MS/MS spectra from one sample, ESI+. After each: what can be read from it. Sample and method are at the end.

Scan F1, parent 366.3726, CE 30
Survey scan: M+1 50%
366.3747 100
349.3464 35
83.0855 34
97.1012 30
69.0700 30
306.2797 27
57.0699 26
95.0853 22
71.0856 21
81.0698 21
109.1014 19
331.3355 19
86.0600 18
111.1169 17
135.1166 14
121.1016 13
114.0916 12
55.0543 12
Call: C24H48NO+; most likely C24H47NO as [M+H]+. No structure assigned. Likely class: Fatty Acyls. Estimated probability 0.94. Eluted at 5.0 min.
Assigned peaks: 366.3747 precursor; 349.3464 C24H45O+ (loss of NH3); 331.3355 C24H43+ (loss of H2O + NH3); 135.1166 C10H15+; 121.1016 C9H13+; 114.0916 C6H12NO+; 111.1169 C8H15+; 109.1014 C8H13+; 97.1012 C7H13+; 95.0853 C7H11+; 86.0600 C4H8NO+; 83.0855 C6H11+; 81.0698 C6H9+; 71.0856 C5H11+; 69.0700 C5H9+; 57.0699 C4H9+; 55.0543 C4H7+

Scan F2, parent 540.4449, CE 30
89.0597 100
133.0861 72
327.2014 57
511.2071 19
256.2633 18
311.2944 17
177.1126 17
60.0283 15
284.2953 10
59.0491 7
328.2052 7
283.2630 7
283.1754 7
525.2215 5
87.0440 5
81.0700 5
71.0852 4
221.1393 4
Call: Tentatively CCCCCCCCCCCCCCOCCOCCOCCOCCOCCOCCOCCO or a related isomer (C28H58O8, [M+NH4]+). Estimated probability 0.57. Eluted at 5.0 min.
Assigned peaks: 327.2014 C14H31O8+; 284.2953 C18H38NO+; 283.2630 C18H35O2+; 283.1754 C12H27O7+; 256.2633 C16H34NO+; 87.0440 C4H7O2+; 81.0700 C6H9+; 71.0852 C5H11+; 59.0491 C3H7O+
Chance of each structure for C28H58O8 [M+NH4]+: CCCCCCCCCCCCCCOCCOCCOCCOCCOCCOCCOCCO (0.57); none of these (0.43)

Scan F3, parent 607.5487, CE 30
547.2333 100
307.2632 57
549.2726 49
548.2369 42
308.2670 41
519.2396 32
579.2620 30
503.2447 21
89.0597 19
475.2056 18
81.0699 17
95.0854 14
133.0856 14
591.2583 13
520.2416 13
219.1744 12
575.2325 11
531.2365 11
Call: Composition C38H72NO4+; not identified further. The selected precursor is its M+1 isotope peak. The spectrum may be mixed. Eluted at 5.0 min.

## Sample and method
Source: Medicago sativa (alfalfa silage)
Mass spectrometer: Thermo Orbitrap Exploris 120
Method: positive mode
Treatment: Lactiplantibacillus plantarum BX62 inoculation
Material: alfalfa silage
Sample metadata: factor: BX62 inoculation; sample source: BX62 Silage; chromatography: Reversed phase; Phenomenex Kinetex HILIC (50 x 2.1 mm, 2.6 μm)
Study: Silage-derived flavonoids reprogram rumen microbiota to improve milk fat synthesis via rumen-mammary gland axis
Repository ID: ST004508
